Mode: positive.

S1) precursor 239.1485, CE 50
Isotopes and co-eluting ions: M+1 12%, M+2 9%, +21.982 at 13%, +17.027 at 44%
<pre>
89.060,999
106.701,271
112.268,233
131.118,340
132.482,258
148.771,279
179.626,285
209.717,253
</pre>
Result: The ion is C10H23O6+. A better scan would help confirm this. Some main peaks are unassigned, so the spectrum may be mixed. Observed at 724 s.

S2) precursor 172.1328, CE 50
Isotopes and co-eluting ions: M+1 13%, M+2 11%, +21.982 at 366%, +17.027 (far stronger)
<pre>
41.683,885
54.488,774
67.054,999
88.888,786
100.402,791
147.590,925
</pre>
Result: The ion is C9H18NO2+. A better scan would help confirm this. Some main peaks are unassigned, so the spectrum may be mixed. Observed at 724 s.

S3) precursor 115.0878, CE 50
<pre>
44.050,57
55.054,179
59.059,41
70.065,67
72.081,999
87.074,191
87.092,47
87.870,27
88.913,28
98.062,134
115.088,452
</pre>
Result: Fragments with one fitting formula: 72.081 C4H10N+, 70.065 C4H8N+, 55.054 C4H7+, 44.050 C2H6N+. The spectrum may be mixed. Observed at 724 s.

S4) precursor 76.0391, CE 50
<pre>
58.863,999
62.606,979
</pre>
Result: Best ion formula, uncertain: C2H6NO2+. A better scan would help confirm this. Some main peaks are unassigned, so the spectrum may be mixed. Observed at 725 s.

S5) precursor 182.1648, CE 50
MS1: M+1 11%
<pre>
48.968,302
111.092,502 "C6H11N2+ (C4H9N lost)"
139.123,999 "C8H15N2+ (C2H5N lost)"
169.061,326
</pre>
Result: Ion C10H20N3+, likely [M+H]+ of C10H19N3; structure open. Observed at 725 s.

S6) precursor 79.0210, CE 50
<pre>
52.583,110
53.827,103
61.011,119 "C2H5S+ (H2O lost)"
63.998,216
79.021,999 "precursor"
</pre>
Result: C2H6OS, seen as [M+H]+; assigned to Dimethyl sulfoxide, C[S+](C)[O-]. Observed at 725 s.
Chance of each structure for C2H6OS [M+H]+: Dimethyl sulfoxide, C[S+](C)[O-] 90%; none of these 10%

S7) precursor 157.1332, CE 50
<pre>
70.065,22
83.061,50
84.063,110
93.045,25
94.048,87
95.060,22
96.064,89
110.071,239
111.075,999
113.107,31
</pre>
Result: Best ion formula, uncertain: C8H17N2O+. A better scan would help confirm this. Some main peaks are unassigned, so the spectrum may be mixed. The spectrum may be mixed. Observed at 725 s.

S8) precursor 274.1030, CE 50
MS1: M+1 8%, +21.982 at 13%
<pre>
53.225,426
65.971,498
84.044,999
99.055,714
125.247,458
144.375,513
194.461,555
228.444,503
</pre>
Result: Best ion formula, uncertain: C10H16N3O6+. Some main peaks are unassigned, so the spectrum may be mixed. Observed at 725 s.

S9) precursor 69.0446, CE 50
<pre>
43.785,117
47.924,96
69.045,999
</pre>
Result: The ion is C3H5N2+. May be an in-source fragment. Observed at 725 s.

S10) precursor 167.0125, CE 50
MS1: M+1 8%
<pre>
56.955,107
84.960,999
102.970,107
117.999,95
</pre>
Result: Reads as inorganic or metal-containing ion. Observed at 726 s.

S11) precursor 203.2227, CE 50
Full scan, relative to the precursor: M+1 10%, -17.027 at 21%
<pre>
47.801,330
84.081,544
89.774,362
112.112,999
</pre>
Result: [M+H]+ of C10H26N4, probably Spermine, NCCCNCCCCNCCCN. Some main peaks are unassigned, so the spectrum may be mixed. Observed at 726 s.

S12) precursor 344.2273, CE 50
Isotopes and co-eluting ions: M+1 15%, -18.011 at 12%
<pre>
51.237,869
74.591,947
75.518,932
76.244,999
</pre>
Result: Best ion formula, uncertain: C14H34NO8+. A better scan would help confirm this. Some main peaks are unassigned, so the spectrum may be mixed. Observed at 726 s.

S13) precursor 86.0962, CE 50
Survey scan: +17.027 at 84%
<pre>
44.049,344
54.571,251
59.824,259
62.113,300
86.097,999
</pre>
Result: The ion is C5H12N+. A better scan would help confirm this. Observed at 726 s.

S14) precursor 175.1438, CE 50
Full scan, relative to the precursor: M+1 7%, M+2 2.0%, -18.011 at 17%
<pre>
46.065,102 "C2H8N+ (C6H11NO2 lost)"
84.081,999 "C5H10N+ (C3H9NO2 lost)"
130.087,221 "C6H12NO2+ (C2H7N lost)"
130.123,167 "C7H16NO+ (CH3NO lost)"
175.144,140 "precursor"
</pre>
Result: [M+H]+ of C8H18N2O2, probably N6,N6-Dimethyllysine, CN(C)CCCCC(N)C(=O)O. Observed at 727 s.
Chance of each structure for C8H18N2O2 [M+H]+: N6,N6-Dimethyllysine, CN(C)CCCCC(N)C(=O)O 77%; none of these 23%

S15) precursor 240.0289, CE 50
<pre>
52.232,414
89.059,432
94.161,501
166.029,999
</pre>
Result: Best ion formula, uncertain: C13H6NO4+. A better scan would help confirm this. Some main peaks are unassigned, so the spectrum may be mixed. The spectrum may be mixed. Observed at 727 s.

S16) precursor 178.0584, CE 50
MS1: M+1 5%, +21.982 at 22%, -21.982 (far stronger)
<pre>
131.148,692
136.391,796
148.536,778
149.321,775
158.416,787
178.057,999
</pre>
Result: The ion is C6H9N3NaO2+. Another ion of the same compound would help confirm this. Some main peaks are unassigned, so the spectrum may be mixed. Observed at 728 s.

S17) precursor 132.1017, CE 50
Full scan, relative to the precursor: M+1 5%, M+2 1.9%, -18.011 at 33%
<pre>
44.049,130 "C2H6N+ (C4H8O2 lost)"
45.516,37
62.348,35
69.070,101 "C5H9+ (CH5NO2 lost)"
69.197,48
85.398,38
86.096,999 "C5H12N+ (CH2O2 lost)"
</pre>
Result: Likely Leucine, CC(C)CC(N)C(=O)O or a close isomer (C6H13NO2, [M+H]+). Observed at 728 s.
Chance of each structure for C6H13NO2 [M+H]+: Leucine, CC(C)CC(N)C(=O)O 82%; none of these 18%

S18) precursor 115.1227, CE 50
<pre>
44.049,44 "C2H6N+ (C4H9N lost)"
52.039,34
55.054,252 "C4H7+ (C2H8N2 lost)"
59.059,57 "C2H7N2+ (C4H8 lost)"
70.065,82 "C4H8N+ (C2H7N lost)"
72.081,999 "C4H10N+ (C2H5N lost)"
87.074,250
87.091,38
98.061,160
98.096,45 "C6H12N+ (NH3 lost)"
115.123,98 "precursor"
</pre>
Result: Ion C6H15N2+, likely [M+H]+ of C6H14N2; structure open. The spectrum may be mixed. Observed at 728 s.
Chance of each structure for C6H14N2 [M+H]+: 2,4,5-trimethylimidazolidine, CC1NC(C)C(C)N1 5%; 2-methyl-1,3-diazepane, CC1NCCCCN1 4%; N'-ethenylbutane-1,4-diamine, C=CNCCCCN 4%; 2-(aziridin-1-yl)-2-methylpropan-1-amine, CC(C)(CN)N1CC1 3%; none of these 84%

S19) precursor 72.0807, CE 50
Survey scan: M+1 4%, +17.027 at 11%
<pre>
40.012,60
44.049,80 "C2H6N+ (C2H4 lost)"
55.054,277 "C4H7+ (NH3 lost)"
72.081,999 "precursor"
</pre>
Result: Ion C4H10N+, likely [M+H]+ of C4H9N; structure open. Observed at 728 s.
Chance of each structure for C4H9N [M+H]+: Pyrrolidine, C1CCNC1 18%; none of these 82%

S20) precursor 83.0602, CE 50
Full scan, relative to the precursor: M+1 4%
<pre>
40.867,32
42.034,999 "C2H4N+ (C2H3N lost)"
44.185,28
55.711,28
72.448,34
83.060,316 "precursor"
</pre>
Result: The ion is C4H7N2+. A better scan would help confirm this. Observed at 728 s.

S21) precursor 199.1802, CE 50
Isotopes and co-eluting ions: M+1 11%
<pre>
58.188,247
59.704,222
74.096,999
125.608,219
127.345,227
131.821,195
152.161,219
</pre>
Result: The ion is C11H23N2O+. A better scan would help confirm this. Some main peaks are unassigned, so the spectrum may be mixed. Observed at 728 s.

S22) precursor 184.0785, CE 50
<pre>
72.081,999 "C4H10N+ (C5H4OS lost)"
98.097,442 "C6H12N+ (C3H2OS lost)"
113.108,465
126.866,274
</pre>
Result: Best ion formula, uncertain: C9H14NOS+. The spectrum may be mixed. Observed at 728 s.

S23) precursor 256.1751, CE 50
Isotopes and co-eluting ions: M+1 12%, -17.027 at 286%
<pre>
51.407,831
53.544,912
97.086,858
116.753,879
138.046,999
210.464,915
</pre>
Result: The ion is C10H26NO6+. Another ion of the same compound would help confirm this. Some main peaks are unassigned, so the spectrum may be mixed. Observed at 728 s.

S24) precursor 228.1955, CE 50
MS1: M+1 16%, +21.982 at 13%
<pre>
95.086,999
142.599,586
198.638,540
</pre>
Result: The ion is C13H26NO2+. A better scan would help confirm this. Observed at 728 s.

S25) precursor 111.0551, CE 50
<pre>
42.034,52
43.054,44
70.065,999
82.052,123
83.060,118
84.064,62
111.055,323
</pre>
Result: Ion C5H7N2O+, likely [M+H]+ of C5H6N2O; structure open. The spectrum may be mixed. Observed at 728 s.

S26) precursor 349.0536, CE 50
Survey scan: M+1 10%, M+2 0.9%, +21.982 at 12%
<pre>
75.556,22
97.028,108 "C5H5O2+"
137.046,999 "C5H5N4O+"
</pre>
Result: [M+H]+ of C10H13N4O8P, probably Inosine-5'-monophosphate, O=c1nc[nH]c2c1ncn2C1OC(COP(=O)(O)O)C(O)C1O. Likely class: Purine nucleotides. Observed at 728 s.
Chance of each structure for C10H13N4O8P [M+H]+: Inosine-5'-monophosphate, O=c1nc[nH]c2c1ncn2C1OC(COP(=O)(O)O)C(O)C1O 88%; none of these 12%

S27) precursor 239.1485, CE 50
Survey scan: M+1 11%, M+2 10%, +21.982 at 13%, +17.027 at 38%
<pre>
75.224,286
83.824,305
89.060,999 "C4H9O2+ (C6H14O4 lost)"
100.272,400
</pre>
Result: The ion is C10H23O6+. A better scan would help confirm this. Observed at 729 s.
Chance of each structure for C10H22O6 [M+H]+: pentaethylene glycol, OCCOCCOCCOCCOCCO 42%; none of these 58%

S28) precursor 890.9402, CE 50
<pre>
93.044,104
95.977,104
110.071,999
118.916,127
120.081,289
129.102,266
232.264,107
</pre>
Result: Fragments with one fitting formula: 129.102 C6H13N2O+, 120.081 C8H10N+, 110.071 C5H8N3+, 93.044 C5H5N2+. Often a marker: 120.081 (phenylalanine immonium), 110.071 (histidine immonium); isomers are possible. Observed at 729 s.

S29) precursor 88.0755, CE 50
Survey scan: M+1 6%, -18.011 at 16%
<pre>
41.771,99
42.804,89
43.018,244 "C2H3O+ (C2H7N lost)"
44.334,98
52.652,86
62.469,97
70.065,554 "C4H8N+ (H2O lost)"
79.780,100
83.446,93
88.076,999 "precursor"
</pre>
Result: Ion C4H10NO+, likely [M+H]+ of C4H9NO; structure open. Observed at 729 s.
Chance of each structure for C4H9NO [M+H]+: Dimethylacetamide, CC(=O)N(C)C 12%; 3-aminobutan-2-one, CC(=O)C(C)N 7%; pyrrolidin-3-ol, OC1CCNC1 4%; 2-(1-Aziridinyl)ethanol, OCCN1CC1 3%; none of these 74%

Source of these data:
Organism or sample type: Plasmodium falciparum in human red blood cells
Acquired on: Thermo Orbitrap Exploris 240
Sample metadata: material: red blood cells; dose: 41 µM; strain: PfD7-GFP; time: 12 h; health: infected; chromatography: HILIC; Atlantis Premier BEH Z-HILIC (100 x 2.1mm, 1.7um)
Project: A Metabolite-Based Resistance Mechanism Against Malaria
